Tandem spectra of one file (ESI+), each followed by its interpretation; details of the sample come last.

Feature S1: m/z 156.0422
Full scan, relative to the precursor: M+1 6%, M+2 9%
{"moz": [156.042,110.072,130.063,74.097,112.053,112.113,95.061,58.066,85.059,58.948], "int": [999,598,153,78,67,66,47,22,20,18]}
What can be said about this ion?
Best ion formula, uncertain: C3H11NO4P+. The call may need more than this one scan. RT 0.7 min. CE 30.

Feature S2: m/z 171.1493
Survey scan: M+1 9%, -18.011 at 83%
{"moz": [171.149,89.072,72.045,83.086,130.050,55.055,91.093], "int": [999,679,325,103,41,32,31], "ann": ["precursor","C3H9N2O+","C3H6NO+","C6H11+","","C4H7+",""]}
Which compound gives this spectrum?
Likely formula C9H18N2O ([M+H]+, ion C9H19N2O+). RT 0.7 min. CE 30.
Structure candidates for C9H18N2O [M+H]+, most likely first: 3-Cyclohexyl-1,1-dimethylurea, CN(C)C(=O)NC1CCCCC1 0.28; something else 0.72

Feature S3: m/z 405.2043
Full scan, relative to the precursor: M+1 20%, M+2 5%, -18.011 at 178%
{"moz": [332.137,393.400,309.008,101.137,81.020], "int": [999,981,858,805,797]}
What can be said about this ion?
Best ion formula, uncertain: C21H34KO5+. Another ion of the same compound would help confirm this. Much of the strong signal is not assigned to this ion. RT 0.6 min. CE 30.

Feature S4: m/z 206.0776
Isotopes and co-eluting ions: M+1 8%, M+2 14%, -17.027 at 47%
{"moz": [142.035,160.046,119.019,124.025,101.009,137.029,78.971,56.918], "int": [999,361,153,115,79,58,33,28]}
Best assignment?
Reads as magnesium adduct ion (MgC8H12N3O2+). RT 0.8 min. CE 30.

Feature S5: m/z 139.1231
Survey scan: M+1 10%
{"moz": [139.123,110.084,83.061,70.962,109.077,111.055,63.921], "int": [999,37,25,11,11,10,9], "ann": ["precursor","","C4H7N2+","","C6H9N2+","",""]}
What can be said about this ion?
Likely formula C8H14N2 ([M+H]+, ion C8H15N2+). RT 0.8 min. CE 30.

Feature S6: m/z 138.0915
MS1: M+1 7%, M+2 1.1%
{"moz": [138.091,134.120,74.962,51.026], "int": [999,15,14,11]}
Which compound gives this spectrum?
Best ion formula, uncertain: C8H12NO+. RT 0.8 min. CE 30.

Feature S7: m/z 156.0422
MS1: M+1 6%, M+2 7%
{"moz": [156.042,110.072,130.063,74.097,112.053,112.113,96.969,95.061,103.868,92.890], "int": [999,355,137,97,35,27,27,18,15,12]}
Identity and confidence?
Formula: undetermined. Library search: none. RT 0.6 min. CE 30.

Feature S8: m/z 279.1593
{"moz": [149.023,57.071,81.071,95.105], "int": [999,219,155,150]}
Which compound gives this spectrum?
The ion is C16H23O4+. The spectrum may be mixed. RT 0.7 min. CE 30.

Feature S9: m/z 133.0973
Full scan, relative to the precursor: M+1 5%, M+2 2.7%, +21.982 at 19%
{"moz": [70.066,116.071,87.100,115.087,101.875,79.080], "int": [999,691,191,71,50,40], "ann": ["C4H8N+","C5H10NO2+","","C5H11N2O+","",""]}
Which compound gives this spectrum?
Likely Ornithine, NCCCC(N)C(=O)O (C5H12N2O2, [M+H]+). Likely class: Carboxylic acids and derivatives. RT 0.8 min. CE 30.
Structure candidates for C5H12N2O2 [M+H]+, most likely first: Ornithine, NCCCC(N)C(=O)O 0.82; something else 0.18

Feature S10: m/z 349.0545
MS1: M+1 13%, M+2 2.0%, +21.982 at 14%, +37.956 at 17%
{"moz": [137.046,97.029,251.001,255.775,99.995], "int": [999,133,42,39,30], "ann": ["","C5H5O2+","","",""]}
What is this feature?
[M+H]+ of C10H13N4O8P; best candidate, uncertain: Inosine-5'-monophosphate, O=c1nc[nH]c2c1ncn2C1OC(COP(=O)(O)O)C(O)C1O. Likely class: Purine nucleotides. RT 0.7 min. CE 30.
Structure candidates for C10H13N4O8P [M+H]+, most likely first: Inosine-5'-monophosphate, O=c1nc[nH]c2c1ncn2C1OC(COP(=O)(O)O)C(O)C1O 0.59; something else 0.41

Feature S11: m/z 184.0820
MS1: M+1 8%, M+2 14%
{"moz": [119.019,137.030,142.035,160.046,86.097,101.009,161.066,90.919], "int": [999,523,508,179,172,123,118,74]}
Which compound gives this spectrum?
Reads as magnesium adduct ion (MgC7H14NO3+). RT 0.6 min. CE 30.

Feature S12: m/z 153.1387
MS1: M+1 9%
{"moz": [153.139,93.070,111.081,124.100,53.914], "int": [999,24,23,18,9], "ann": ["precursor","C7H9+","","",""]}
What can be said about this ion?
Best ion formula, uncertain: C9H17N2+. RT 0.7 min. CE 30.

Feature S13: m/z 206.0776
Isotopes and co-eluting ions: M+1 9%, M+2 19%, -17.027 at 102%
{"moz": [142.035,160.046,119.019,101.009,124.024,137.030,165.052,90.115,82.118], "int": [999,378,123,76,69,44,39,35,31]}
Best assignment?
Reads as magnesium adduct ion (MgC8H12N3O2+). RT 0.6 min. CE 30.

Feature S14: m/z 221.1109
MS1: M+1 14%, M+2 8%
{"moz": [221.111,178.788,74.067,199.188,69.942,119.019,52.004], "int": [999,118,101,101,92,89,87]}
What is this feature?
Best ion formula, uncertain: C12H17N2S+. This scan alone may not settle the call. RT 0.8 min. CE 30.

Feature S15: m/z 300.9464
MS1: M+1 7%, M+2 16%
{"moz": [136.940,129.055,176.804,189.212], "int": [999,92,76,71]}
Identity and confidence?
Reads as inorganic or metal-containing ion. RT 0.6 min. CE 30.

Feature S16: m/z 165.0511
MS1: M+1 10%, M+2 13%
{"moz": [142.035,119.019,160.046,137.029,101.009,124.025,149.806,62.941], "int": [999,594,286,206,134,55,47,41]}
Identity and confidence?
Reads as magnesium adduct ion (MgC6H9N2O2+). RT 0.7 min. CE 30.

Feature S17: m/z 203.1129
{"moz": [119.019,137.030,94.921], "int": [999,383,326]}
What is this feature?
Reads as magnesium adduct ion (MgC8H19O4+). This scan alone may not settle the call. The spectrum may be mixed. RT 0.6 min. CE 30.

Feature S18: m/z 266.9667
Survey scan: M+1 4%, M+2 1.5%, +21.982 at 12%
{"moz": [98.985,140.995,168.990,53.973,80.021], "int": [999,798,746,98,93], "ann": ["H4O4P+","C2H6O5P+","","",""]}
Which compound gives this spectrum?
[M+H]+ of C3H8O10P2; best candidate, uncertain: 2,3-Bisphosphoglyceric acid, O=C(O)C(COP(=O)(O)O)OP(=O)(O)O. Likely class: Organic phosphonic acids and derivatives. RT 0.8 min. CE 30.
Structure candidates for C3H8O10P2 [M+H]+, most likely first: 2,3-Bisphosphoglyceric acid, O=C(O)C(COP(=O)(O)O)OP(=O)(O)O 0.65; 1,3-Bisphosphoglyceric acid, O=C(OP(=O)(O)O)C(O)COP(=O)(O)O 0.09; (1,2-dihydroxy-3-oxo-3-phosphonooxypropyl)phosphonic acid, O=C(OP(=O)(O)O)C(O)C(O)P(=O)(O)O 0.03; something else 0.23

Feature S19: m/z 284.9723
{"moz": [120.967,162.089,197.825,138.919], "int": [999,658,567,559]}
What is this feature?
Reads as inorganic or metal-containing ion. RT 0.6 min. CE 30.

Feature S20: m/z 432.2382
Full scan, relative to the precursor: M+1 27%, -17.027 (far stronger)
{"moz": [119.086,135.081,397.265,294.319,68.012], "int": [999,525,123,118,102], "ann": ["C9H11+","C9H11O+","","",""]}
What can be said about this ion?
Best ion formula, uncertain: C24H34NO6+. RT 0.7 min. CE 30.

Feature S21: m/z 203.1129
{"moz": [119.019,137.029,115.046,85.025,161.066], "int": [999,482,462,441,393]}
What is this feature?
Reads as magnesium adduct ion (MgC8H19O4+). This scan alone may not settle the call. The spectrum may be mixed. RT 0.8 min. CE 30.

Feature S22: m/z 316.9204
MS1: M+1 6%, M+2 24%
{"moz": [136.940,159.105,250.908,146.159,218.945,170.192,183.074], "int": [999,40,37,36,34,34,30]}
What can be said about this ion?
Reads as inorganic or metal-containing ion. RT 0.6 min. CE 30.

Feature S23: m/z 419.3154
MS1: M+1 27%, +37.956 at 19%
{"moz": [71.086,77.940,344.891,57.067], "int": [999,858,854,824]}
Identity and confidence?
The ion is C26H43O4+. Much of the strong signal is not assigned to this ion. RT 0.6 min. CE 30.

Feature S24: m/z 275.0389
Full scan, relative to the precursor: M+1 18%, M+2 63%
{"moz": [158.977,94.930,129.070,275.041,265.078,62.072,70.967,57.022], "int": [999,248,150,138,123,115,104,98], "ann": ["C7H5Cl2+","","C10H9+","precursor","","","",""]}
What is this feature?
Best ion formula, uncertain: C16H13Cl2+. RT 0.7 min. CE 30.
Structure candidates for C16H14Cl2O [M+H-H2O]+, most likely first: Proclonol, OC(c1ccc(Cl)cc1)(c1ccc(Cl)cc1)C1CC1 0.18; 4-(3,4-dichlorophenyl)-1,2,3,4-tetrahydronaphthalen-1-ol, OC1CCC(c2ccc(Cl)c(Cl)c2)c2ccccc21 0.03; something else 0.79

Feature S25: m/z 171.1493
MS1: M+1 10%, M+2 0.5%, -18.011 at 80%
{"moz": [171.149,89.072,72.045,83.086,130.050,55.055,135.134,54.923], "int": [999,616,404,104,33,32,30,23], "ann": ["precursor","C3H9N2O+","C3H6NO+","C6H11+","","C4H7+","",""]}
Best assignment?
Likely formula C9H18N2O ([M+H]+, ion C9H19N2O+). RT 0.8 min. CE 30.
Structure candidates for C9H18N2O [M+H]+, most likely first: 3-Cyclohexyl-1,1-dimethylurea, CN(C)C(=O)NC1CCCCC1 0.28; something else 0.72

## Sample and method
Species: Homo sapiens
Acquired on: Thermo Q Exactive Orbitrap
Study design: Untargeted lipidomics of whole blood from patients with maple syrup urine disease (MSUD), MSUD patients after liver transplantation, and healthy controls. The study asks how blood lipid profiles differ between these groups.
Method: reversed-phase C18, positive mode
Extract: methanol
Clinical group: healthy control
Material: whole blood
Run details: chromatography: Reversed phase; Phenomenex Kinetex C18 (30 x 2.1mm,1.7um)
Dataset: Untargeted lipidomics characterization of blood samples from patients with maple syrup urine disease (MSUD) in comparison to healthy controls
